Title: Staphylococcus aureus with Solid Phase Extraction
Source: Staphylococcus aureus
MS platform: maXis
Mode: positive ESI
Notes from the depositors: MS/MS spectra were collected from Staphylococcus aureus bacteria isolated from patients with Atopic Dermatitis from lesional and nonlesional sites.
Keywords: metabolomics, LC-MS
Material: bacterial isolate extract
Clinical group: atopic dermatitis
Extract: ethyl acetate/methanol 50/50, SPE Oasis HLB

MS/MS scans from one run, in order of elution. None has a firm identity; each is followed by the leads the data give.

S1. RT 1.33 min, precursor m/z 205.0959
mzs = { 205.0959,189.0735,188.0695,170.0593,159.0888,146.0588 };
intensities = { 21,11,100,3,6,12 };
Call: Likely Tryptophan, NC(Cc1c[nH]c2ccccc12)C(=O)O (C11H12N2O2, [M+H]+).
Peak assignments: 146.0588 C9H8NO+ (C2H5NO lost); 188.0695 C11H10NO2+ (NH3 lost); 205.0959 precursor
Chance of each structure for C11H12N2O2 [M+H]+: Tryptophan, NC(Cc1c[nH]c2ccccc12)C(=O)O (78%); none of these (22%)

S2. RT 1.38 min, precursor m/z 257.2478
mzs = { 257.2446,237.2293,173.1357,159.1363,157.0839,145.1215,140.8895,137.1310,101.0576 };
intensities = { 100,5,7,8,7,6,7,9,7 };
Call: Tentative composition C16H33O2+.
Peak assignments: 101.0576 C5H9O2+; 137.1310 C10H17+; 145.1215 C8H17O2+; 159.1363 C9H19O2+ (C7H14 lost); 257.2446 precursor
Chance of each structure for C16H32O2 [M+H]+: heptyl 7-methyloctanoate, CCCCCCCOC(=O)CCCCCC(C)C (20%); heptyl nonanoate, CCCCCCCCC(=O)OCCCCCCC (6%); Octyl octanoate, CCCCCCCCOC(=O)CCCCCCC (5%); 6-methylheptyl octanoate, CCCCCCCC(=O)OCCCCCC(C)C (3%); none of these (66%)

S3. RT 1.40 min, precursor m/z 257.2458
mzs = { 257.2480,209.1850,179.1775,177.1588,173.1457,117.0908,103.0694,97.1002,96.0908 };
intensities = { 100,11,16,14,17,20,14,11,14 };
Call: Tentative composition C16H33O2+.

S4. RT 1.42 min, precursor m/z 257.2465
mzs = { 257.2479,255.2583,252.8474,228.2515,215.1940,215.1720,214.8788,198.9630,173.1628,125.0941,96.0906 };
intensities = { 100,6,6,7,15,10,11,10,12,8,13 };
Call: The ion is C16H33O2+. This scan alone may not settle the call.

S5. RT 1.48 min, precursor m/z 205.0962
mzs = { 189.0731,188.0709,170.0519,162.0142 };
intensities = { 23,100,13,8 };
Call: Likely formula C11H12N2O2 ([M+H]+, ion C11H13N2O2+).
Peak assignments: 188.0709 C11H10NO2+ (NH3 lost)

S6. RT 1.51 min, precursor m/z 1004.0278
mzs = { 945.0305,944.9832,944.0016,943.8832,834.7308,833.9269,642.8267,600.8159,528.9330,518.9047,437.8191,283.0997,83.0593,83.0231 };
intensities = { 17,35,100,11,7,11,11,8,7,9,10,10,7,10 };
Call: Precursor loses C2H4O2 to 944.0016. By mass alone: 83.0231 C3H3N2O+. Formula: undetermined. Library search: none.

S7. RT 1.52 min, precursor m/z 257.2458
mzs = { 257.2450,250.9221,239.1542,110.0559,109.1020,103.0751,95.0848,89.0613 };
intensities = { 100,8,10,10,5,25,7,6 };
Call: Tentatively Ethyl myristate, CCCCCCCCCCCCCC(=O)OCC or a related isomer (C16H32O2, [M+H]+).
Peak assignments: 95.0848 C7H11+; 103.0751 C5H11O2+; 109.1020 C8H13+; 257.2450 precursor
Chance of each structure for C16H32O2 [M+H]+: Ethyl myristate, CCCCCCCCCCCCCC(=O)OCC (52%); Methyl pentadecanoate, CCCCCCCCCCCCCCC(=O)OC (4%); Palmitic acid, CCCCCCCCCCCCCCCC(=O)O (3%); none of these (41%)

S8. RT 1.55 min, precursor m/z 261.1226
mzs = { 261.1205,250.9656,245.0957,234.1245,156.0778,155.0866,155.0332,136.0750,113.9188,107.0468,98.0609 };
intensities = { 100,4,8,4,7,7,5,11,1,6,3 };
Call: Tentatively cyclo(tyrosyl-prolyl), O=C1NC(Cc2ccc(O)cc2)C(=O)N2CCCC12 or a related isomer (C14H16N2O3, [M+H]+).

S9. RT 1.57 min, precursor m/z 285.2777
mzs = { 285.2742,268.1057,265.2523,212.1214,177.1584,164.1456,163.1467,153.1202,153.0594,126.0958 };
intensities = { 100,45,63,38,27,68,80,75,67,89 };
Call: Tentative composition C18H37O2+. This scan alone may not settle the call.

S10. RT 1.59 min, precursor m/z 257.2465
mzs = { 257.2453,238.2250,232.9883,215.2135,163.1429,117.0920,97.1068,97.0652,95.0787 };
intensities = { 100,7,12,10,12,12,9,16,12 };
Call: Tentative composition C16H33O2+.

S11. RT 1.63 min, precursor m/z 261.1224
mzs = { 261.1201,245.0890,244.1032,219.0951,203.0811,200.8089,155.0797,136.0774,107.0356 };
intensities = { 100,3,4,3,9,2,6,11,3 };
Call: The ion is C14H17N2O3+. This scan alone may not settle the call.
Peak assignments: 155.0797 C7H11N2O2+; 203.0811 C11H11N2O2+ (C3H6O lost); 245.0890 C13H13N2O3+ (CH4 lost); 261.1201 precursor

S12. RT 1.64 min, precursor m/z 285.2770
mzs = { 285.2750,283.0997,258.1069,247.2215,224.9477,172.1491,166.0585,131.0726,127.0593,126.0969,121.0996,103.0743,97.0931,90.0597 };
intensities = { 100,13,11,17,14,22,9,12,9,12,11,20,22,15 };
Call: Tentative composition C18H37O2+. This scan alone may not settle the call.

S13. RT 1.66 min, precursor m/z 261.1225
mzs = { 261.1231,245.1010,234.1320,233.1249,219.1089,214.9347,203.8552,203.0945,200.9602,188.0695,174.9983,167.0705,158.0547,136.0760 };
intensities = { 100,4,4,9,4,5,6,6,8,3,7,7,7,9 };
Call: The ion is C14H17N2O3+. This scan alone may not settle the call.

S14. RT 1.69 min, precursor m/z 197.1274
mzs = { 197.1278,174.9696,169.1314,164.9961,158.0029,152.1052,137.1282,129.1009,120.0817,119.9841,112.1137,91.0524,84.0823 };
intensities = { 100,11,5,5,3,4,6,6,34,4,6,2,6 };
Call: The ion is C10H17N2O2+. This scan alone may not settle the call.
Peak assignments: 84.0823 C5H10N+; 91.0524 C7H7+; 120.0817 C8H10N+ (C2H7NO2 lost); 129.1009 C6H13N2O+ (C4H4O lost); 152.1052 C9H14NO+ (CH3NO lost); 169.1314 C9H17N2O+ (CO lost); 197.1278 precursor
Chance of each structure for C10H16N2O2 [M+H]+: N-(2-oxoazepan-3-yl)but-2-enamide, CC=CC(=O)NC1CCCCNC1=O (13%); none of these (87%)

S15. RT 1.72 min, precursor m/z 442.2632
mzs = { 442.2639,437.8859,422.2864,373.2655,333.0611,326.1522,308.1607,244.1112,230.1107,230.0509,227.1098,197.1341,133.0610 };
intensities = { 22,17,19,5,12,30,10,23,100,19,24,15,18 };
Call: Likely formula C20H35N5O6 ([M+H]+, ion C20H36N5O6+). This scan alone may not settle the call.
Peak assignments: 133.0610 C4H9N2O3+; 230.0509 C6H8N5O5+; 308.1607 C15H22N3O4+; 442.2639 precursor
Chance of each structure for C20H35N5O6 [M+H]+: CCC(C)C(N)C(=O)NC(C(=O)N1CCCC1C(=O)NC(CC(N)=O)C(=O)O)C(C)C (in silico) (8%); CC(C)CC(N)C(=O)NC(C(=O)N1CCCC1C(=O)NC(CC(N)=O)C(=O)O)C(C)C (in silico) (4%); none of these (88%)
